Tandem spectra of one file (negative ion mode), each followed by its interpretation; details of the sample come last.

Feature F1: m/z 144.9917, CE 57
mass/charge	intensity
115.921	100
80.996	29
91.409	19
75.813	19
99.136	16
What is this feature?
C3HF4O2-; most likely C3H2F4O2 as [M-H]-. No structure assigned. Some main peaks are unassigned, so the spectrum may be mixed. The spectrum may be mixed. Eluted at 144 s.

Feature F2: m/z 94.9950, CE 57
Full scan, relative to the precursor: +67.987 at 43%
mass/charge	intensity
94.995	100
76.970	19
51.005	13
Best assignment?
Ion formula probably C2HF2O2-. This scan alone may not settle the call. Eluted at 147 s.

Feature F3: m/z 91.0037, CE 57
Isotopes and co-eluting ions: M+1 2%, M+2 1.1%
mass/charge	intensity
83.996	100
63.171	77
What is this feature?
Ion formula probably C2H3O4-. This scan alone may not settle the call. Some main peaks are unassigned, so the spectrum may be mixed. Eluted at 154 s.

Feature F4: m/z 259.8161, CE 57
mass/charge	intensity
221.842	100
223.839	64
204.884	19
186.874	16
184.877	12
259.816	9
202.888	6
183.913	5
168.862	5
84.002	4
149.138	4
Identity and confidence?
Likely inorganic or metal-containing ion. Estimated probability 0.80. Eluted at 143 s.

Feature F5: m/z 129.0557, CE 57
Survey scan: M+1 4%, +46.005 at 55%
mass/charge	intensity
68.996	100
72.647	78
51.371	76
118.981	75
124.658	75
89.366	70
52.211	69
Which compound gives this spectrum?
The ion is C6H9O3-. This scan alone may not settle the call. Some main peaks are unassigned, so the spectrum may be mixed. Eluted at 144 s.

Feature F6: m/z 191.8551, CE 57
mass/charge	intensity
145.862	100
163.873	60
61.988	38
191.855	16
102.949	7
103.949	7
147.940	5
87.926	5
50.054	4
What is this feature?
Likely inorganic or metal-containing ion. Estimated probability 0.80. Eluted at 141 s.

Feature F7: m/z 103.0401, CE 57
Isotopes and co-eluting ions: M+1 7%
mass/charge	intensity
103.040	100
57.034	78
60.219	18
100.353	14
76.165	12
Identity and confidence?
The ion is C4H7O3-. This scan alone may not settle the call. Estimated probability 0.98. Eluted at 149 s.
Fragment ions: 103.040 C4H7O3- precursor | 57.034 C3H5O- (loss of CH2O2)

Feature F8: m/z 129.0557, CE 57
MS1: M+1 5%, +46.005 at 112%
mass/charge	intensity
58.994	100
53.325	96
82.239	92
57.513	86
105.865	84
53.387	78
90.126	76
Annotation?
The ion is C6H9O3-. Some main peaks are unassigned, so the spectrum may be mixed. Eluted at 140 s.

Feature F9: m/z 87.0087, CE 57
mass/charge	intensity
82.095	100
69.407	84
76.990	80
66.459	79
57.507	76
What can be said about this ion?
The ion is C3H3O3-. This scan alone may not settle the call. Some main peaks are unassigned, so the spectrum may be mixed. Eluted at 142 s.

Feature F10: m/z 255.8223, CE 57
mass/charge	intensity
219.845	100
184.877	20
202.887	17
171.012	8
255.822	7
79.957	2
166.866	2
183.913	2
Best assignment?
Likely inorganic or metal-containing ion. Estimated probability 0.80. Eluted at 140 s.

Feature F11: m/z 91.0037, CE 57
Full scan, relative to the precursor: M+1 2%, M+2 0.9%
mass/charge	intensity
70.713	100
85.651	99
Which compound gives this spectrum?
Ion formula probably C2H3O4-. This scan alone may not settle the call. Some main peaks are unassigned, so the spectrum may be mixed. Eluted at 145 s.

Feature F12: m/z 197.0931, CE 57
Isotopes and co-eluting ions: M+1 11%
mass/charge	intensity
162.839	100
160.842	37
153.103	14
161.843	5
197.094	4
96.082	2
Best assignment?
Neutral losses: CO2 to 153.103. Eluted at 146 s.

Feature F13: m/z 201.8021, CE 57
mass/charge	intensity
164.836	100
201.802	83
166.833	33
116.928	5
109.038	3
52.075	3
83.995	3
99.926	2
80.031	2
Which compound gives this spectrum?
Likely inorganic or metal-containing ion. Estimated probability 0.80. Eluted at 140 s.

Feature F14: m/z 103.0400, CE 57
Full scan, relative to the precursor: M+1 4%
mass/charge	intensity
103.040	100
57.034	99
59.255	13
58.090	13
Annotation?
The ion is C4H7O3-. This scan alone may not settle the call. Estimated probability 0.98. Eluted at 145 s.
Fragment ions: 103.040 C4H7O3- precursor | 57.034 C3H5O- (loss of CH2O2)

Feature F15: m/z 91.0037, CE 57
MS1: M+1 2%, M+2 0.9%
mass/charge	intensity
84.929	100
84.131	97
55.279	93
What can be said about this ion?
Ion formula probably C2H3O4-. This scan alone may not settle the call. Some main peaks are unassigned, so the spectrum may be mixed. Eluted at 140 s.

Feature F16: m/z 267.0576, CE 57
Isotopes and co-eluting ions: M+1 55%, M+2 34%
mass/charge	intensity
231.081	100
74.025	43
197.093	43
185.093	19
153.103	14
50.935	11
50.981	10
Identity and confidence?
Neutral losses: HCl to 231.081. Eluted at 147 s.

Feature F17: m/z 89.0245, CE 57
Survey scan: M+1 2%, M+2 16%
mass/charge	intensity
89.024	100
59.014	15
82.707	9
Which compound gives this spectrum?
C3H5O3-; most likely C3H6O3 as [M-H]-. No structure assigned. This scan alone may not settle the call. Estimated probability 0.84. Eluted at 143 s.
Fragment ions: 89.024 C3H5O3- precursor | 59.014 C2H3O2- (loss of CH2O)
Candidates for C3H6O3 [M-H]-, with the chance of each: 0.20 cyclopropane-1,1,2-triol, OC1CC1(O)O | 0.11 3-(hydroxymethyl)oxiran-2-ol, OCC1OC1O | 0.10 2-(hydroxymethyl)oxiran-2-ol, OCC1(O)CO1 | 0.09 Dihydroxyacetone, O=C(CO)CO | 0.08 Methoxyacetic acid, COCC(=O)O | 0.42 something else

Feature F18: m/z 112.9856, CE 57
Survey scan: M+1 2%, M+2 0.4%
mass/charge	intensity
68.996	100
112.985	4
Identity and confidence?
[M-H]- of C2HF3O2; best candidate, uncertain: Trifluoroacetic acid, O=C(O)C(F)(F)F. Class: Carboxylic acids and derivatives. This scan alone may not settle the call. Estimated probability 0.54. Eluted at 142 s.
Fragment ions: 112.985 C2F3O2- precursor | 68.996 CF3- (loss of CO2)
Candidates for C2HF3O2 [M-H]-, with the chance of each: 0.54 Trifluoroacetic acid, O=C(O)C(F)(F)F | 0.07 2,2-difluoro-2-hydroxyacetyl fluoride, O=C(F)C(O)(F)F | 0.03 difluoromethyl carbonofluoridate, O=C(F)OC(F)F | 0.36 something else

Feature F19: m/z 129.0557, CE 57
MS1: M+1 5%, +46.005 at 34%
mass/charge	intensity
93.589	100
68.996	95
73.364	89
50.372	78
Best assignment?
The ion is C6H9O3-. This scan alone may not settle the call. Some main peaks are unassigned, so the spectrum may be mixed. Eluted at 149 s.

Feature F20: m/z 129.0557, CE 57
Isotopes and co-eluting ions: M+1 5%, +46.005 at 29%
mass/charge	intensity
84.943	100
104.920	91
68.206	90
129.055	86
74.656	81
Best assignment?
The ion is C6H9O3-. This scan alone may not settle the call. Some main peaks are unassigned, so the spectrum may be mixed. Eluted at 153 s.

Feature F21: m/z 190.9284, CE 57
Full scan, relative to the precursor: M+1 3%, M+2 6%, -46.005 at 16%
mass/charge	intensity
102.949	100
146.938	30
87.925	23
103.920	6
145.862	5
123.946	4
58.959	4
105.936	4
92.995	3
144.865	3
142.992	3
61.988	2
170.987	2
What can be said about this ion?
Likely inorganic or metal-containing ion. Estimated probability 0.80. Eluted at 142 s.

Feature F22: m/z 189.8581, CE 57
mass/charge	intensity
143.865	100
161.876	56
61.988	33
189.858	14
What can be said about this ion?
Likely inorganic or metal-containing ion. This scan alone may not settle the call. Estimated probability 0.65. Eluted at 140 s.

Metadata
Source: Homo sapiens; Rickettsia parkeri
Acquired on: Thermo Q Exactive HF hybrid Orbitrap
Strain: A549
Treatment: Rickettsia parkeri infection
Material: A549 cells
Time: 4 days
Sample: genotype: Rickettsia parkeri & human
Dataset: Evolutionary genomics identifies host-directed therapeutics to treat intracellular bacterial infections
